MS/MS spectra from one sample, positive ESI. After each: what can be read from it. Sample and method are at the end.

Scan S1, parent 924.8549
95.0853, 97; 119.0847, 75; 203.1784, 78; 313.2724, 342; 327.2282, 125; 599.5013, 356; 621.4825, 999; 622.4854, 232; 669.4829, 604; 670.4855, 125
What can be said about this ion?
Fragments with one fitting formula: 119.0847 C9H11+, 95.0853 C7H11+. tR 69.8 min.

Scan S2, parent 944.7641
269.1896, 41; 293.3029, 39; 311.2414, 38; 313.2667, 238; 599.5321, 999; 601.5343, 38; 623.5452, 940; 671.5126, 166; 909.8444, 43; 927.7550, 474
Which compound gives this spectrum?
Ion formula probably C61H102NO6+. tR 69.3 min.

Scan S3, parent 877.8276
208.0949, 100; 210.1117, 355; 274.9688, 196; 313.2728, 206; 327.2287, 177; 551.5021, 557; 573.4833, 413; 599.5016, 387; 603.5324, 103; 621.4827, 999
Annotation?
Ion formula probably C55H109N2O5+. Another ion of the same compound would help confirm this. tR 70.5 min.

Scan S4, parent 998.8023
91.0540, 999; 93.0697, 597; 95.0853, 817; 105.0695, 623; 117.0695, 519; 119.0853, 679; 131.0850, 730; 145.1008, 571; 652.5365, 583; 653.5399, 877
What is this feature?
Ion formula probably C65H106NO6+. tR 70.0 min.

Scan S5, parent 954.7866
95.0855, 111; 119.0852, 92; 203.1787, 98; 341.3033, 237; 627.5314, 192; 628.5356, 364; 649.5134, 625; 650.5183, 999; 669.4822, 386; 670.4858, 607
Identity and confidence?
Ion formula probably C63H104NO5+. Another ion of the same compound would help confirm this. tR 70.6 min.

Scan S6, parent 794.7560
100.0684, 38; 184.0727, 164 C9H12O4+•; 243.8885, 35; 252.2677, 78 C17H34N+; 254.8207, 35; 264.2681, 999 C18H34N+; 265.2701, 67; 282.2777, 110 C18H36NO+; 507.9937, 34; 751.0424, 39
Annotation?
Likely formula C50H99NO5 ([M+H]+, ion C50H100NO5+). Confidence 0.79. tR 69.0 min.
Candidates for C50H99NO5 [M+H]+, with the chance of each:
CCCCCCCCCCCCCC=CC(O)C(CO)NC(=O)CCCCCCCCCCCCCCCOCCCCCCCCCCCCCCCCO: 17%
CCCCCCCCCCCCCC=CC(O)C(CO)NC(=O)CCCCCCCCCCCCCCCCCCCCCCCCCCCCCOCCO (in silico): 4%
something else: 79%

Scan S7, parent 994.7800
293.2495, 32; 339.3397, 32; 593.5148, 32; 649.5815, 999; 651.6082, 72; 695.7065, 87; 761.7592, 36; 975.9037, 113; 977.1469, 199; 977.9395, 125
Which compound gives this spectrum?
Ion formula probably C65H104NO6+. tR 69.1 min.

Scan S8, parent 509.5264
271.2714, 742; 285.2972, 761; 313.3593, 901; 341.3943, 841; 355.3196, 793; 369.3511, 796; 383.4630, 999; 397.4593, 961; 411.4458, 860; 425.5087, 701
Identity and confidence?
Ion formula probably C34H69O2+. Some main peaks are unassigned, so the spectrum may be mixed. tR 68.9 min.

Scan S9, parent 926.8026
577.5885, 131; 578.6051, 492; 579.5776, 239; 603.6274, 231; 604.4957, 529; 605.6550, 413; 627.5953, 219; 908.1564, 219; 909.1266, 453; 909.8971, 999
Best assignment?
Ion formula C59H106NO6+; adduct and structure open. What was isolated is the M+2 isotope of that ion. tR 70.8 min.

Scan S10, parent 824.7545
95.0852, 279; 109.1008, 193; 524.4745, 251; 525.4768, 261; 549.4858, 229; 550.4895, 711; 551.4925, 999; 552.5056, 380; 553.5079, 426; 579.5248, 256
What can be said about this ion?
Fragments with one fitting formula: 109.1008 C8H13+, 95.0852 C7H11+. tR 70.6 min.

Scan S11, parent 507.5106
95.0853, 999 C7H11+; 97.1009, 613 C7H13+; 109.1008, 643 C8H13+; 111.1166, 329 C8H15+; 121.1010, 172 C9H13+; 123.1165, 401 C9H15+; 135.1161, 236 C10H15+; 137.1318, 191 C10H17+; 453.4660, 287 C30H61O2+ (loss of C4H6); 507.5114, 233 precursor
What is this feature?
Ion formula probably C34H67O2+. Confidence 0.52. tR 69.8 min.

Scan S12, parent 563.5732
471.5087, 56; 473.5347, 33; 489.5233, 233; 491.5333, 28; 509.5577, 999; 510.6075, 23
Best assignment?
Likely inorganic or metal-containing ion. Confidence 0.80. tR 68.9 min.

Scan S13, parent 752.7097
95.0853, 462 C7H11+; 109.1008, 287 C8H13+; 119.0853, 271 C9H11+; 121.1009, 310 C9H13+; 203.1788, 230 C15H23+; 294.3143, 298 C20H40N+; 361.2721, 850 C23H37O3+; 389.3038, 999 C25H41O3+; 392.2910, 370; 479.4808, 302 C32H63O2+
Identity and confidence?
Ion formula probably C47H94NO5+. Confidence 0.78. tR 68.4 min.

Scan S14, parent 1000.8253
311.1923, 32; 341.3418, 47 C22H45O2+; 651.5741, 119 C47H73N+•; 653.6149, 37; 655.5859, 999 C40H79O6+; 657.6006, 78 C40H81O6+; 699.5723, 172 C48H75O3+; 965.8743, 27; 983.2512, 42; 983.8671, 365
Annotation?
Ion formula probably C65H110NO6+. tR 70.9 min.

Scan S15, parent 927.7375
351.2225, 172; 577.6082, 110; 580.6172, 58; 599.5620, 999 C37H75O5+; 600.5694, 194; 623.5538, 57; 645.5444, 859; 646.5289, 172; 671.5797, 653; 672.5848, 149
What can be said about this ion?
Ion formula probably C59H100NaO6+. tR 70.3 min.

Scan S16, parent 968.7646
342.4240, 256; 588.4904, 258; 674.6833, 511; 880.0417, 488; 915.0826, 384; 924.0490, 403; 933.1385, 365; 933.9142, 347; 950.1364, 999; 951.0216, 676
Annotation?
Ion formula probably C63H102NO6+. tR 68.7 min.

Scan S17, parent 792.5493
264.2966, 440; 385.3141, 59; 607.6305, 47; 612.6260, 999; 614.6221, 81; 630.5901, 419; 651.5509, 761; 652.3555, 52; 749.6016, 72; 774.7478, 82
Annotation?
Ion formula probably C45H79NO8P+. A better scan would help confirm this. tR 69.9 min.

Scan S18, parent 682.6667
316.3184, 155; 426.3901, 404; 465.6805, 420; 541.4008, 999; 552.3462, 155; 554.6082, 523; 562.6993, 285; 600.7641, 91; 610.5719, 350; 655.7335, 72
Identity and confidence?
Ion formula C43H88NO4+; adduct and structure open. A better scan would help confirm this. tR 70.7 min.

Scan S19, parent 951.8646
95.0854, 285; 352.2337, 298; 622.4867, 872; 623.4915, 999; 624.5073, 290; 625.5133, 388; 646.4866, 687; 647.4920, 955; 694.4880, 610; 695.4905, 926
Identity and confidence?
Fragments with one fitting formula: 95.0854 C7H11+. tR 69.3 min.

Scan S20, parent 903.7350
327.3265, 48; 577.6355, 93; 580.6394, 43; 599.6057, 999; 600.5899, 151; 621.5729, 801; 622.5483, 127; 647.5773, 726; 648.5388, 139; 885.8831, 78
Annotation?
Ion formula C57H100NaO6+; adduct and structure open. A better scan would help confirm this. tR 70.7 min.

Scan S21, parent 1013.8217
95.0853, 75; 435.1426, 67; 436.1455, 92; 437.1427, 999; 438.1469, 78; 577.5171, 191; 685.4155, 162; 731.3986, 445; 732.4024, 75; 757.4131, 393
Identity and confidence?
Ion formula probably C65H109N2O6+. Another ion of the same compound would help confirm this. tR 70.3 min.

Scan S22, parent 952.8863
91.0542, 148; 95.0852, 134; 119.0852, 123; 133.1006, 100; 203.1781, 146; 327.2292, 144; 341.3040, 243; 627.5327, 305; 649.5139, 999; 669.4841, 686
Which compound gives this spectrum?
Fragments with one fitting formula: 133.1006 C10H13+, 119.0852 C9H11+, 95.0852 C7H11+, 91.0542 C7H7+. tR 70.6 min.

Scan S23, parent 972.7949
269.1965, 35; 311.3171, 36; 341.2982, 221; 627.5840, 999 C46H75+; 629.5591, 47; 651.5883, 649 C41H79O5+; 653.6913, 27; 671.5589, 170 C43H75O5+; 937.7935, 35; 955.8267, 435
Identity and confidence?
Ion formula probably C63H106NO6+. tR 70.4 min.

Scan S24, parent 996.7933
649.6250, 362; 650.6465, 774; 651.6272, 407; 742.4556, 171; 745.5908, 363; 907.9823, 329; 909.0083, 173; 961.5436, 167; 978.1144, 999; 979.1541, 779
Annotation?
Ion formula C65H106NO6+; adduct and structure open. A better scan would help confirm this. tR 69.1 min.

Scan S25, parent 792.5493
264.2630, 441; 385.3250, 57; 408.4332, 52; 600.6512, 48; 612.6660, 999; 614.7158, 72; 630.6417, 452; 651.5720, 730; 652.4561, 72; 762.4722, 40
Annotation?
Ion formula probably C45H79NO8P+. Some main peaks are unassigned, so the spectrum may be mixed. tR 71.0 min.

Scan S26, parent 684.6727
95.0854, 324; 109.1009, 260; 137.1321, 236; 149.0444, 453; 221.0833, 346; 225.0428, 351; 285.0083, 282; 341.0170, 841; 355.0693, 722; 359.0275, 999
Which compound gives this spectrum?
Fragments with one fitting formula: 137.1321 C10H17+, 109.1009 C8H13+, 95.0854 C7H11+. tR 70.8 min.

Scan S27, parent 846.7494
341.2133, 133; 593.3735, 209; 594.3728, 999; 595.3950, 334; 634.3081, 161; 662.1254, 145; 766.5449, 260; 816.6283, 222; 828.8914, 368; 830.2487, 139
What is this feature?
Ion formula probably C53H100NO6+. tR 70.0 min.

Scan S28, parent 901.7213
95.0854, 37 C7H11+; 109.1009, 25 C8H13+; 239.2365, 30 C16H31O+; 351.2286, 140 C22H32NaO2+; 551.5025, 205 C35H67O4+; 573.4837, 151; 623.5016, 152; 645.4841, 337 C41H66NaO4+; 646.4877, 44; 901.7235, 999 precursor
Annotation?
Ion formula probably C57H98NaO6+. tR 70.2 min.

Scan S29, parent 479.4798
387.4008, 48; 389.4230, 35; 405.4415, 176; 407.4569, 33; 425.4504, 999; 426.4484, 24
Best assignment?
Ion formula probably C32H63O2+. A better scan would help confirm this. tR 68.5 min.

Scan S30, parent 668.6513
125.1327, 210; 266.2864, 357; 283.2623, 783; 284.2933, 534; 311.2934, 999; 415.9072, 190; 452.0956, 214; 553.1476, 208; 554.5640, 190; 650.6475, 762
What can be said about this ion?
Likely formula C42H85NO4 ([M+H]+, ion C42H86NO4+). tR 69.7 min.

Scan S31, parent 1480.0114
95.0854, 64 C7H11+; 109.1008, 44 C8H13+; 121.1011, 43 C9H13+; 135.1163, 43 C10H15+; 256.9579, 123 C3H8NaO8P2+; 265.2520, 102 C18H33O+; 274.9686, 999 C3H10NaO9P2+; 602.5212, 44; 603.5334, 761; 604.5370, 40
What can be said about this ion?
Likely formula C81H150O17P2 ([M+Na]+, ion C81H150NaO17P2+). Class: Glycerophospholipids. Confidence 0.74. tR 69.2 min.

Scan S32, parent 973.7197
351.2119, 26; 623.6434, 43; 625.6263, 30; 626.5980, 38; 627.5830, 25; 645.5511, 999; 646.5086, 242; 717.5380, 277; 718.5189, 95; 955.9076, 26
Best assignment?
Ion formula probably C63H98NaO6+. A better scan would help confirm this. tR 69.0 min.

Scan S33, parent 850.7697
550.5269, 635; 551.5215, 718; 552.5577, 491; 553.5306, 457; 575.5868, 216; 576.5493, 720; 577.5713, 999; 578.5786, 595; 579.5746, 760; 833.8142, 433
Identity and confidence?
Ion formula probably C53H102NO6+. What was isolated is the M+2 isotope of that ion. tR 70.7 min.

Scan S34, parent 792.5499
91.0540, 85 C7H7+; 95.0855, 152 C7H11+; 109.1009, 117 C8H13+; 131.0852, 88 C10H11+; 184.0729, 196 C5H15NO4P+; 252.2676, 86 C17H34N+; 264.2678, 708 C18H34N+; 282.2782, 88 C18H36NO+; 341.3034, 91 C21H41O3+; 651.5316, 999
Best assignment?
Ion formula C45H79NO8P+; adduct and structure open. Confidence 1.00. tR 68.8 min.

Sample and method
Source: Mus musculus
Acquired on: LTQ Orbitrap Velos
This injection: time: 2 days; material: brain cortex; extract: MPLEx chloroform/methanol, lipid phase; treatment: mock (PBS); strain: C57BL/6J; method: LC-MS/MS lipidomics, positive mode, C18 150 mm
Dataset: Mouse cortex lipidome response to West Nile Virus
